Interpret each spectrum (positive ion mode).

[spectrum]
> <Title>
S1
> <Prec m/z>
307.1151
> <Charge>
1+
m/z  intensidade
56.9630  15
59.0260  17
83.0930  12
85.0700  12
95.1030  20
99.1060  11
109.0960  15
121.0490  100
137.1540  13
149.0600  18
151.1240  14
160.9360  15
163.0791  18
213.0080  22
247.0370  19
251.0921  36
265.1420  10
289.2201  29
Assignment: Best ion formula, uncertain: C14H20NaO6+. Elutes at 1813 s.

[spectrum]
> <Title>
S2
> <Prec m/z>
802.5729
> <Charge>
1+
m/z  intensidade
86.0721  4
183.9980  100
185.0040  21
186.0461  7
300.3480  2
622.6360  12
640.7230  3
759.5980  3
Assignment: Probably PE O-40:5, C45H82NO7P, as [M+Na]+. This ion alone may not settle the call. Elutes at 1814 s.
Peak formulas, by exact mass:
- 183.9980 CH8NNaO6P+

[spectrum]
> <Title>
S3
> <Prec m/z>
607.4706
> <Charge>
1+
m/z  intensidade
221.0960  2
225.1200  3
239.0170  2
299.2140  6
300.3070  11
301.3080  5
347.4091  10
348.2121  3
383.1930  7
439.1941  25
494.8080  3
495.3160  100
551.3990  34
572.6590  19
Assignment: Best ion formula, uncertain: C35H68KO5+. This ion alone may not settle the call. Much of the strong signal is not assigned to this ion. Elutes at 1814 s.

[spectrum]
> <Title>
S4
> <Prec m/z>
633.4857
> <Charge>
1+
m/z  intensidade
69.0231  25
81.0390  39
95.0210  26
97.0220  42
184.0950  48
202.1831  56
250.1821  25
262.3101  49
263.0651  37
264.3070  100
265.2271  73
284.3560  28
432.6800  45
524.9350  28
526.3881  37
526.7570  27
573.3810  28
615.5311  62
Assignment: Best ion formula, uncertain: C37H70KO5+. This ion alone may not settle the call. Elutes at 1815 s.

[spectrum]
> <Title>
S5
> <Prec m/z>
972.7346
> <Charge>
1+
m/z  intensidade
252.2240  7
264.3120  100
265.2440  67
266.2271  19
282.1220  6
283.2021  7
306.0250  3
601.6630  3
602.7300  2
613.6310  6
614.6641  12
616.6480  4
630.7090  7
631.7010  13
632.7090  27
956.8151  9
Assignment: Composition C54H102NO13+; not identified further. This scan alone may not settle the call. Much of the strong signal is not assigned to this ion. Elutes at 1815 s.

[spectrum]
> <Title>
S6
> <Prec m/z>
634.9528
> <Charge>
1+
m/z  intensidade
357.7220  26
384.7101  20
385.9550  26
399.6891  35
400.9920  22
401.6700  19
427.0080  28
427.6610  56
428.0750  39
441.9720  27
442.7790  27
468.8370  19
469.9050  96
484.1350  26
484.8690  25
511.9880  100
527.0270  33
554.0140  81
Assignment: Likely inorganic or metal-containing ion. Elutes at 1815 s.

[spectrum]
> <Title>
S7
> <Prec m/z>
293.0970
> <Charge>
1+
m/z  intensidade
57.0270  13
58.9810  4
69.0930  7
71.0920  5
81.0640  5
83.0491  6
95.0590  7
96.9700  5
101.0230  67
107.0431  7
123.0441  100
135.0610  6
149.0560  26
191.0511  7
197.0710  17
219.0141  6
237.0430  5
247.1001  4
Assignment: Unassigned. Elutes at 1816 s.

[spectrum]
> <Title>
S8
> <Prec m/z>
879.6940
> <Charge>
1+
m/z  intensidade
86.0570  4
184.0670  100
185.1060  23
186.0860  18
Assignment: Best ion formula, uncertain: C51H96N2O7P+. Much of the strong signal is not assigned to this ion. Elutes at 1816 s.

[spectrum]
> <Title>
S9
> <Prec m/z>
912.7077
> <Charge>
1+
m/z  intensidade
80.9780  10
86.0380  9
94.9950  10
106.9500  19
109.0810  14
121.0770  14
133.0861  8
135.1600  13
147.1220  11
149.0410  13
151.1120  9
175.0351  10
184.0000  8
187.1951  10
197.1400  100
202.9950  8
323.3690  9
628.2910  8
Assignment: Best ion formula, uncertain: C59H94NO6+. Elutes at 1816 s.

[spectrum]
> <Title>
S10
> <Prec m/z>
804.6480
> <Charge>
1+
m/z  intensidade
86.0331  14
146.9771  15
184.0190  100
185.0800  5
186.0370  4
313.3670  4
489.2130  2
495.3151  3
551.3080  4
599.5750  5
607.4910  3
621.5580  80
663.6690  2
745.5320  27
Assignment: Best ion formula, uncertain: C45H91NO8P+. Much of the strong signal is not assigned to this ion. Elutes at 1816 s.

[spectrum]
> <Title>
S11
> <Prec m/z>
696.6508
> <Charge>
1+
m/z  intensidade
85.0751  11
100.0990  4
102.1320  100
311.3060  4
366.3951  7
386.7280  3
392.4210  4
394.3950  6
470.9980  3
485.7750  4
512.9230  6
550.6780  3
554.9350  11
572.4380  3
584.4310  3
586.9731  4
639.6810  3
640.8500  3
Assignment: Best ion formula, uncertain: C43H86NO5+. This scan alone may not settle the call. Much of the strong signal is not assigned to this ion. Elutes at 1817 s.

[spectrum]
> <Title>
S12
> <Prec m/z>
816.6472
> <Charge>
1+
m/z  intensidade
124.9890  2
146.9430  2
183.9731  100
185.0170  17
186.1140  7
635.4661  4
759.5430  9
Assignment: Best ion formula, uncertain: C46H91NO8P+. Much of the strong signal is not assigned to this ion. Elutes at 1817 s.

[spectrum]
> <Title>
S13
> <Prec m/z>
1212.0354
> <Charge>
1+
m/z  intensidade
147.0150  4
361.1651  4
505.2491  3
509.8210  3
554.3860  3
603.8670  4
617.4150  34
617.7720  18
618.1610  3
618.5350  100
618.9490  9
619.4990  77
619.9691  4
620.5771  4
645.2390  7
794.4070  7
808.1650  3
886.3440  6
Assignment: Best ion formula, uncertain: C74H140NaO10+. This ion alone may not settle the call. Much of the strong signal is not assigned to this ion. Elutes at 1817 s.

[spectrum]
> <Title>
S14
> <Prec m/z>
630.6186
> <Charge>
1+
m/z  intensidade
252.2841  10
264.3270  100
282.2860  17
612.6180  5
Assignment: Best ion formula, uncertain: C42H80NO2+. This ion alone may not settle the call. Much of the strong signal is not assigned to this ion. Elutes at 1817 s.

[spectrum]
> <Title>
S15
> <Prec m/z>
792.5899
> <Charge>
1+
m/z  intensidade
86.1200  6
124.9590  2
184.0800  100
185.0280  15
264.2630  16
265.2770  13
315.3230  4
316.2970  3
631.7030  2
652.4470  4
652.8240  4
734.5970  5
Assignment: Best ion formula, uncertain: C46H83NO7P+. This scan alone may not settle the call. Elutes at 1817 s.

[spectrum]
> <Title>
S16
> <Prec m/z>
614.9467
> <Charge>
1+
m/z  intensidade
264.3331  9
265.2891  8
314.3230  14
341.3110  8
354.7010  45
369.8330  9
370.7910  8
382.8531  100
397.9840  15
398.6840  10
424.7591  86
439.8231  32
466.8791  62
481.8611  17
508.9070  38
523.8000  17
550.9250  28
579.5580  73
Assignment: Likely inorganic or metal-containing ion. Elutes at 1817 s.

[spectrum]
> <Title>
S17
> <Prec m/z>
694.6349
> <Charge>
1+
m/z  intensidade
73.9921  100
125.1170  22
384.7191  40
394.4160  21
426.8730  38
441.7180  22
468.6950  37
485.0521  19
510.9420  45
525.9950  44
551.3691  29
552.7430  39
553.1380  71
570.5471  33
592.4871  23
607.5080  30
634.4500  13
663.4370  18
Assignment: Best ion formula, uncertain: C43H84NO5+. Much of the strong signal is not assigned to this ion. Elutes at 1818 s.

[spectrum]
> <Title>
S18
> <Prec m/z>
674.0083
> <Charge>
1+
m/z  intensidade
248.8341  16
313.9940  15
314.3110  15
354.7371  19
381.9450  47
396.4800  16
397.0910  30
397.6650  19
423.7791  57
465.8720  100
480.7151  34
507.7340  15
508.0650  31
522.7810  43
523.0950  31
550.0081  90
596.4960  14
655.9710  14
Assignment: Likely inorganic or metal-containing ion. Elutes at 1818 s.

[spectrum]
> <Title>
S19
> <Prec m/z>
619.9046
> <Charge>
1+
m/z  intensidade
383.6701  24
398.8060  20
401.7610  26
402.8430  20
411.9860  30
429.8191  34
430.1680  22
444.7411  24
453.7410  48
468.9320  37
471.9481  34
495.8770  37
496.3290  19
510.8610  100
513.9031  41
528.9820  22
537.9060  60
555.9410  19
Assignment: Likely inorganic or metal-containing ion. Elutes at 1818 s.

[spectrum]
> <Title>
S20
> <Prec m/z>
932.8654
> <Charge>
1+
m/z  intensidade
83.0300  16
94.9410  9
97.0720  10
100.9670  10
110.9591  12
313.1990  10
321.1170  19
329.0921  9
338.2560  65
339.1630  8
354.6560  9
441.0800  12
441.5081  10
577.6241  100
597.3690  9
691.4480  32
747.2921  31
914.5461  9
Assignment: Best ion formula, uncertain: C59H114NO6+. Elutes at 1819 s.

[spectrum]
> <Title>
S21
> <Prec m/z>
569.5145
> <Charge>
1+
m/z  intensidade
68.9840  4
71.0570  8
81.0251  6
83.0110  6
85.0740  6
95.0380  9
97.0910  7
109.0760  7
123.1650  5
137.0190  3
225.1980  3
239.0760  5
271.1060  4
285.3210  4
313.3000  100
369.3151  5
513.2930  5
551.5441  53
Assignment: Composition C35H69O5+; not identified further. This scan alone may not settle the call. Much of the strong signal is not assigned to this ion. Elutes at 1819 s.

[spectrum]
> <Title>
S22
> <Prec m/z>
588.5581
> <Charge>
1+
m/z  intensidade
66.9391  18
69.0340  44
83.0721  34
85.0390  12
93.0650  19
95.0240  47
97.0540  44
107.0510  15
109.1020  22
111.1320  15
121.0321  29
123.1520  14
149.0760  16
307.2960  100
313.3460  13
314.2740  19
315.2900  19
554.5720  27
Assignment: Not annotated. Elutes at 1819 s.

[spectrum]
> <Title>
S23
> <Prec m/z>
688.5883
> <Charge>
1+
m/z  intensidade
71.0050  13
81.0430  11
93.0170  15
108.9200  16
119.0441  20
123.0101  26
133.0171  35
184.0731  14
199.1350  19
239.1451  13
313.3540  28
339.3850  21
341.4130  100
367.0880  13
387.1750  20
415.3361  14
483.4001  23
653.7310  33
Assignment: Best ion formula, uncertain: C43H78NO5+. Much of the strong signal is not assigned to this ion. Elutes at 1819 s.

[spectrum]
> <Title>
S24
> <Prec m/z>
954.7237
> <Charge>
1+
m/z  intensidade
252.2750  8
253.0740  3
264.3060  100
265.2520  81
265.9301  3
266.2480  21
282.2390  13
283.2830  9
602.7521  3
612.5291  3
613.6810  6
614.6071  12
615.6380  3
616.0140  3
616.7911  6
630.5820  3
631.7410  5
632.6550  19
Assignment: Best ion formula, uncertain: C54H100NO12+. Elutes at 1820 s.

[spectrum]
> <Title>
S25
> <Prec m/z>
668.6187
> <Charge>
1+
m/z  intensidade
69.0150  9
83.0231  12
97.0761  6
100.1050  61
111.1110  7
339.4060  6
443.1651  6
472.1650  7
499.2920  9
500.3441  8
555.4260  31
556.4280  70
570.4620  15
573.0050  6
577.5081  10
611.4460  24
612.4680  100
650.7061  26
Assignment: Best ion formula, uncertain: C41H82NO5+. Elutes at 1820 s.

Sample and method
Organism or sample type: Homo sapiens
Instrument: Orbitrap Eclipse
Study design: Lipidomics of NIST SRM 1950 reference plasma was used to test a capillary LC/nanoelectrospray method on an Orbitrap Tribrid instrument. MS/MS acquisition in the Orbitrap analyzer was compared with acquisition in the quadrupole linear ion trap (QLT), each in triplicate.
Method: MS/MS in quadrupole linear ion trap
Material: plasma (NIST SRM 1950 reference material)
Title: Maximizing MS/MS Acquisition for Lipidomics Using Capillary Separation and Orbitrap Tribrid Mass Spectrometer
